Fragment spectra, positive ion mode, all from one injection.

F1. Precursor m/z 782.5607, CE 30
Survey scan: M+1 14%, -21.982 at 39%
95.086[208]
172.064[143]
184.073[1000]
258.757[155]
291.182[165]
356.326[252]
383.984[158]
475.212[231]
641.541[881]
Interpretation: Tentative composition C44H79NO8P+. The selected precursor is its M+2 isotope peak. Retention 834 s.

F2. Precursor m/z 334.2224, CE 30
97.065[1000] <C6H9O+>
99.044[561] <C5H7O2+>
101.061[553] <C5H9O2+>
111.080[688] <C7H11O+>
113.060[649] <C6H9O2+>
131.070[690] <C6H11O3+>
153.090[462] <C9H13O2+>
169.086[643] <C9H13O3+>
199.045[424]
319.319[567]
Interpretation: Likely formula C16H28O6 ([M+NH4]+, ion C16H32NO6+). The spectrum may be mixed. Retention 835 s.

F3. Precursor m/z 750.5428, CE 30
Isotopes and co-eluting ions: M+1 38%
79.054[39]
81.070[37]
93.070[38]
95.085[48] <C7H11+>
97.065[31]
107.086[38]
119.086[45] <C9H11+>
131.086[37]
135.117[34]
184.052[39]
184.073[1000] <C5H15NO4P+>
185.077[223]
186.078[71]
294.316[62]
359.258[244] <C23H35O3+>
392.292[101] <C20H43NO4P+>
Interpretation: Tentative composition C43H77NO7P+. Likely class: Glycerophospholipids. Retention 835 s.

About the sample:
Organism or sample type: Caenorhabditis elegans
Mass spectrometer: Thermo Orbitrap ID-X Tribrid
Material: whole worms (day 1 adults)
Time: day 1 adult
Method: positive mode lipidomics, C18
Medium: NGM plates with OP50, 51 mM NaCl
Genotype: osm-8(dr170) mutant
Sample metadata: sample source: C.Elegans tissue
Data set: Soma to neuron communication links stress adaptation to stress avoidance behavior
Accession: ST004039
